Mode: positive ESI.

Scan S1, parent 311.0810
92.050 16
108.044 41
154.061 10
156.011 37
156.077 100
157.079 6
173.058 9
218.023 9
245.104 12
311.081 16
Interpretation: [M+H]+ of C12H14N4O4S, probably Sulfadimethoxine, COc1cc(NS(=O)(=O)c2ccc(N)cc2)nc(OC)n1. Eluted at 4.4 min.
Peak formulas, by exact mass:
  92.050 C6H6N+ (piece *c1ccc(N)cc1)
  108.044 C6H6NO+
  154.061 C6H8N3O2+ (piece *Nc1cc(OC)nc(OC)n1)
  156.011 C6H6NO2S+ (piece *S(=O)(=O)c1ccc(N)cc1)
  156.077 C6H10N3O2+ (piece *Nc1cc(OC)nc(OC)n1)
  218.023 C6H8N3O4S+ (piece *S(=O)(=O)Nc1cc(OC)nc(OC)n1)
  245.104 C12H13N4O2+ (H2O2S lost)
  311.081 C12H15N4O4S+ precursor
Candidates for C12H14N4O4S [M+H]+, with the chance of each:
  Sulfadimethoxine, COc1cc(NS(=O)(=O)c2ccc(N)cc2)nc(OC)n1: 0.79
  sulphamoprine, COc1cc(OC)nc(NS(=O)(=O)c2ccc(N)cc2)n1: 0.09
  Sulfadoxine, COc1ncnc(NS(=O)(=O)c2ccc(N)cc2)c1OC: 0.05
  other: 0.07

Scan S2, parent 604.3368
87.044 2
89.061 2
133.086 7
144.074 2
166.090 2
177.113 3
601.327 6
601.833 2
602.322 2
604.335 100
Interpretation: The ion is C27H50N5O8S+. This scan alone may not settle the call. Eluted at 4.5 min.

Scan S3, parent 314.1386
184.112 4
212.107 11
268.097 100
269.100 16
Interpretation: [M+H]+ of C18H19NO4, probably Coumarin 314, CCOC(=O)c1cc2cc3c4c(c2oc1=O)CCCN4CCC3. Likely class: Coumarins and derivatives. Eluted at 6.0 min.
Peak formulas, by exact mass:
  184.112 C13H14N+
  212.107 C14H14NO+
  268.097 C16H14NO3+ (C2H6O lost)
Candidates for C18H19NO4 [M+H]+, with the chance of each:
  Coumarin 314, CCOC(=O)c1cc2cc3c4c(c2oc1=O)CCCN4CCC3: 0.89
  other: 0.11

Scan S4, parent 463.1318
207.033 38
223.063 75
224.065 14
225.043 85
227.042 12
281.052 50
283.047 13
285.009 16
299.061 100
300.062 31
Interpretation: No formula scored well. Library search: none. Eluted at 8.0 min.

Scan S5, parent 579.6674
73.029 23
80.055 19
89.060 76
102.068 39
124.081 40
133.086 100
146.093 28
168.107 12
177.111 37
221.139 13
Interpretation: Fragments with one fitting formula: 133.086 C6H13O3+, 89.060 C4H9O2+, 73.029 C3H5O2+. Often a marker: 133.086 (polyethylene glycol unit), 89.060 (polyethylene glycol unit); isomers are possible. No formula scored well. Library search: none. Eluted at 5.3 min.

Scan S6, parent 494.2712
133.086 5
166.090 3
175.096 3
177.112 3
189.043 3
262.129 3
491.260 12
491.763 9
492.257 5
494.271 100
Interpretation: Fragments with one fitting formula: 133.086 C6H13O3+. Often a marker: 133.086 (polyethylene glycol unit); isomers are possible. No formula scored well. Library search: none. Eluted at 4.3 min.

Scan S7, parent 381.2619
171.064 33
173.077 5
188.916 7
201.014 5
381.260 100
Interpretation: Best ion formula, uncertain: C20H38NaO5+. This scan alone may not settle the call. Eluted at 6.2 min.
Peak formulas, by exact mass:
  171.064 C6H12NaO4+
  381.260 C20H38NaO5+ precursor

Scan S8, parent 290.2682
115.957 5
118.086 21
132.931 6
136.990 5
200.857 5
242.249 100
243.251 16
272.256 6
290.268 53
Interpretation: Tentative formulas, best first: C16H36NO3+ (48% of fragment height). If right, neutral C16H35NO3, [M+H]+. Under C16H36NO3+: fragments: 242.249 C15H32NO+, 118.086 C5H12NO2+. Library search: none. Eluted at 5.6 min.

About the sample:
Mass spectrometer: maXis
Study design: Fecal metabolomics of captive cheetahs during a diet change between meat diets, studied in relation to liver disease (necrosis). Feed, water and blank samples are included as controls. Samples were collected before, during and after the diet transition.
Run details: material: standard mix; method: C18 positive ESI maXis; run type: standard
Study: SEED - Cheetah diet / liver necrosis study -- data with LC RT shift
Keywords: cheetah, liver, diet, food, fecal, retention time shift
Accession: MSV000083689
